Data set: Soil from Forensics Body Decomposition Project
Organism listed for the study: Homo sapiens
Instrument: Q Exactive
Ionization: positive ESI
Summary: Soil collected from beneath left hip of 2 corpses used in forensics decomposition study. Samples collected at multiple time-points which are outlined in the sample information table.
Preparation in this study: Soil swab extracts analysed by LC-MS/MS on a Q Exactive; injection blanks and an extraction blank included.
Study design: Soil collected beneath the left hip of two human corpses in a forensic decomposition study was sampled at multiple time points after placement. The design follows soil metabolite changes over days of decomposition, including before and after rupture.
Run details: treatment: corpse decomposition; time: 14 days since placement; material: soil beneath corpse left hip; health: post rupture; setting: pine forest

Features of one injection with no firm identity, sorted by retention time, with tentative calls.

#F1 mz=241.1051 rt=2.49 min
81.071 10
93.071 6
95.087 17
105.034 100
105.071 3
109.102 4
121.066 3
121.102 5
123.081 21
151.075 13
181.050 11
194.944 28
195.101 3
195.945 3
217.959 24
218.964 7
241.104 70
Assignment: Tentative composition C10H18NaO5+. Another ion of the same compound would help confirm this.
Annotated peaks: 93.071: C7H9+; 105.034: C7H5O+; 123.081: C8H11O+; 151.075: C9H11O2+ (loss of CH7NaO3); 241.104: precursor

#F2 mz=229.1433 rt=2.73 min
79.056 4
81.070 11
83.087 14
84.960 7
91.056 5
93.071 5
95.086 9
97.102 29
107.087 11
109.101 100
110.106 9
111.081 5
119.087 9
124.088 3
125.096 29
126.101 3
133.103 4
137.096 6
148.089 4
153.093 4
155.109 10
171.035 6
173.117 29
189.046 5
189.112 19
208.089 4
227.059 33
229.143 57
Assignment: Likely formula C12H20O4 ([M+H]+, ion C12H21O4+).
Annotated peaks: 81.070: C6H9+; 95.086: C7H11+; 97.102: C7H13+; 109.101: C8H13+; 111.081: C7H11O+; 125.096: C8H13O+; 137.096: C9H13O+ (loss of C3H8O3); 173.117: C9H17O3+ (loss of C3H4O); 189.112: C9H17O4+ (loss of C3H4); 229.143: precursor

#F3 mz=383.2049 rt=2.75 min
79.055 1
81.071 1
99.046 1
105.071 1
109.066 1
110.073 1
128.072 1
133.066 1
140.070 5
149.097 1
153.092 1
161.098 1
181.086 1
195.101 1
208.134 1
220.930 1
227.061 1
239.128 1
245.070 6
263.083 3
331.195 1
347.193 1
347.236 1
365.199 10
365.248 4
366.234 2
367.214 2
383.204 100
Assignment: By mass alone: 153.092 C9H13O2+, 149.097 C10H13O+, 128.072 C6H10NO2+, 109.066 C7H9O+, 105.071 C8H9+, 81.071 C6H9+. Formula: undetermined. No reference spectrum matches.

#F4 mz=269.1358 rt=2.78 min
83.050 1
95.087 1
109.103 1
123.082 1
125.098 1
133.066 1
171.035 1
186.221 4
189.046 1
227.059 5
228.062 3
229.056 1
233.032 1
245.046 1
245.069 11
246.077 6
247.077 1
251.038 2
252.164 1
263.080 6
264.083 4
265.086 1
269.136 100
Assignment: By mass alone: 95.087 C7H11+, 83.050 C5H7O+. Formula: undetermined. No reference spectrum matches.

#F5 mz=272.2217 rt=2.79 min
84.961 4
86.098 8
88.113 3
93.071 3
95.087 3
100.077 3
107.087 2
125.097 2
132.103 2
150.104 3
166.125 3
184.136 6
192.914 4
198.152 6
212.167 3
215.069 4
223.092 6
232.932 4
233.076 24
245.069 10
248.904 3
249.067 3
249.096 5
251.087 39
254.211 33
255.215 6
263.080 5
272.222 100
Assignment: Ion formula C15H30NO3+; adduct and structure open. This scan alone may not settle the call.

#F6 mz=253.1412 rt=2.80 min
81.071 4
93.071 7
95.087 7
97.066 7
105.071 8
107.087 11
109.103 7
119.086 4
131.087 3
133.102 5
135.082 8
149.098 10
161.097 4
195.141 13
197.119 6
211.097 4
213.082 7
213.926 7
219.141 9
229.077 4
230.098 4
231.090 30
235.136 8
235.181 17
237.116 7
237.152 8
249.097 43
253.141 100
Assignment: Tentative composition C12H22NaO4+. Another ion of the same compound would help confirm this.

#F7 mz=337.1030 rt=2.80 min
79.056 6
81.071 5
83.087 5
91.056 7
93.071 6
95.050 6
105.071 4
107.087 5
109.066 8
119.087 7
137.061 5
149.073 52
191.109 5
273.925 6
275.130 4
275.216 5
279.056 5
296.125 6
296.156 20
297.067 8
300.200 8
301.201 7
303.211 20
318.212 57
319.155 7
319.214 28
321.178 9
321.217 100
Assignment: By mass alone: 119.087 C9H11+, 109.066 C7H9O+, 95.050 C6H7O+. Formula: undetermined. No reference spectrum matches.

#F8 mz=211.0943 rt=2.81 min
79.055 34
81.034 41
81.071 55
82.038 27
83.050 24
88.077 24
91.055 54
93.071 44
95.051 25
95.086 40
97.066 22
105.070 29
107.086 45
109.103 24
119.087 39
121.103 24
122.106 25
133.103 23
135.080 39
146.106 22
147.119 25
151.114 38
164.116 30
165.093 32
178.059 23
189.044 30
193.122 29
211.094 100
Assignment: Tentative composition C9H16NaO4+. This scan alone may not settle the call.

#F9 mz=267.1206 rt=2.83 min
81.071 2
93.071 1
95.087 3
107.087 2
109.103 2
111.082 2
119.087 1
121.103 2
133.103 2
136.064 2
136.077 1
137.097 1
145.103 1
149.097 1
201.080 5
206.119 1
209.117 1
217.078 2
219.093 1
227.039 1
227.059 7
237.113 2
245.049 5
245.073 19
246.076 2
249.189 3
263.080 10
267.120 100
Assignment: Tentative composition C12H20NaO5+. Another ion of the same compound would help confirm this.

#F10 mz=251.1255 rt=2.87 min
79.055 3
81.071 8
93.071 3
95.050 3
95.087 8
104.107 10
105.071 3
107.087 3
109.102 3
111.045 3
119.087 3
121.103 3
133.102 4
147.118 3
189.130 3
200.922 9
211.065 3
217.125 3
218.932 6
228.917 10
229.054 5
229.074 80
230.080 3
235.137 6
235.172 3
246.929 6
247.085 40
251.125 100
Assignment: Tentative composition C12H20NaO4+. This scan alone may not settle the call. Much of the strong signal is not assigned to this ion.

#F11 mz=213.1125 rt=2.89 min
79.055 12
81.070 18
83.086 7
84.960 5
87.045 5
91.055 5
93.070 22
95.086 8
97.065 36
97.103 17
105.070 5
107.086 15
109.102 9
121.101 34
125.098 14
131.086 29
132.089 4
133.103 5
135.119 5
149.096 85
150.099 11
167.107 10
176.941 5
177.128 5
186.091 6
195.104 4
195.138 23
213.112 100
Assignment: Likely formula C11H16O4 ([M+H]+, ion C11H17O4+).
Annotated peaks: 79.055: C6H7+; 81.070: C6H9+; 83.086: C6H11+; 87.045: C4H7O2+; 91.055: C7H7+; 93.070: C7H9+; 95.086: C7H11+; 97.065: C6H9O+; 105.070: C8H9+; 107.086: C8H11+; 109.102: C8H13+; 131.086: C10H11+ (loss of CH6O4); 149.096: C10H13O+ (loss of CH2O2 + H2O); 167.107: C10H15O2+ (loss of CH2O2); 213.112: precursor

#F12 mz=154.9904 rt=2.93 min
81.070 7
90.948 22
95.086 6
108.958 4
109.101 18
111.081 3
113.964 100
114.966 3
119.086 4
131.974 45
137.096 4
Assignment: Probably not a sample metabolite as such: iron adduct ion, FeC4H7N2O+.

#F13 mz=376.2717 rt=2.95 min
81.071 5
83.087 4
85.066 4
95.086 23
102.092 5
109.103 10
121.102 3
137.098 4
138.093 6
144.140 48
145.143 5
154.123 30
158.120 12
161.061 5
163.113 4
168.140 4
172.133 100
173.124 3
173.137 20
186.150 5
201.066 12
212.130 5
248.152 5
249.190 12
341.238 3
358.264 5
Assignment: By mass alone: 102.092 C5H12NO+, 95.086 C7H11+, 81.071 C6H9+. Formula: undetermined. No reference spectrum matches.

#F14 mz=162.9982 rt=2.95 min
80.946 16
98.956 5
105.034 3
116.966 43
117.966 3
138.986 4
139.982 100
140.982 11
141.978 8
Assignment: Reads as inorganic or metal-containing ion.

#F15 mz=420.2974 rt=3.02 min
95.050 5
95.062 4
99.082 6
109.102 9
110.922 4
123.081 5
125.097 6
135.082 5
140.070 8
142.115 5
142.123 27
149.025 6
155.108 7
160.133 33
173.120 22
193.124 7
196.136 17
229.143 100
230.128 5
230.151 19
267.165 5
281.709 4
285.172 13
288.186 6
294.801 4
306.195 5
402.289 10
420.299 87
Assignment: By mass alone: 155.108 C9H15O2+, 125.097 C8H13O+, 109.102 C8H13+, 99.082 C6H11O+, 95.050 C6H7O+. Formula: undetermined. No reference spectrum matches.

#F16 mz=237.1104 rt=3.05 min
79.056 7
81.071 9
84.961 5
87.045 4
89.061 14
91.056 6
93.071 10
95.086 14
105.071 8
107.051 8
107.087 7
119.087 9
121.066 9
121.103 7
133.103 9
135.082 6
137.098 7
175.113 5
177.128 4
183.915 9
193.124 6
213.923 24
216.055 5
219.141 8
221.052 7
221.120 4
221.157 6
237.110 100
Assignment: Ion formula C11H18NaO4+; adduct and structure open. Another ion of the same compound would help confirm this.

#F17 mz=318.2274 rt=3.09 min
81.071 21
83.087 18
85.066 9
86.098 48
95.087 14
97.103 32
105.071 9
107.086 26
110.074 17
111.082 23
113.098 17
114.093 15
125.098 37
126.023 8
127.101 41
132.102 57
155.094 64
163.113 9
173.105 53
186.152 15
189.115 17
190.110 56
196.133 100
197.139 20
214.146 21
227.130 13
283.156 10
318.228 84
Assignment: By mass alone: 107.086 C8H11+, 105.071 C8H9+, 85.066 C5H9O+, 81.071 C6H9+. Formula: undetermined. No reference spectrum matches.

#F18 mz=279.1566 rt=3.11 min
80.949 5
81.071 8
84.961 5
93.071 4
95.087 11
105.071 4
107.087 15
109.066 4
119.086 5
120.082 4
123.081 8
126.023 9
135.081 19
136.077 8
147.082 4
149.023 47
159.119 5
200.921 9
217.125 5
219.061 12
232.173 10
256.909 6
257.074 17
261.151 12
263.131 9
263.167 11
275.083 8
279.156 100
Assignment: Tentative composition C14H24NaO4+.

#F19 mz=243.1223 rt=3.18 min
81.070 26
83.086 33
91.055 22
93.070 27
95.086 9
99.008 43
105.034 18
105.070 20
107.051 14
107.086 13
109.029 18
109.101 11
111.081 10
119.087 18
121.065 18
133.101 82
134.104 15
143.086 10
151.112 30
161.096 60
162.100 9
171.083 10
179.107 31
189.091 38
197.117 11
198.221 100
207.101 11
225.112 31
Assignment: Ion formula C12H19O5+; adduct and structure open.
Annotated peaks: 81.070: C6H9+; 83.086: C6H11+; 91.055: C7H7+; 93.070: C7H9+; 95.086: C7H11+; 99.008: C4H3O3+; 105.034: C7H5O+; 105.070: C8H9+; 107.086: C8H11+; 109.029: C6H5O2+; 109.101: C8H13+; 111.081: C7H11O+; 121.065: C8H9O+; 143.086: C11H11+; 151.112: C10H15O+ (loss of C2H4O4); 161.096: C11H13O+ (loss of CH6O4); 179.107: C11H15O2+ (loss of CH2O2 + H2O); 189.091: C12H13O2+ (loss of 3 H2O); 197.117: C11H17O3+ (loss of CH2O2); 207.101: C12H15O3+ (loss of 2 H2O); 225.112: C12H17O4+ (loss of H2O)
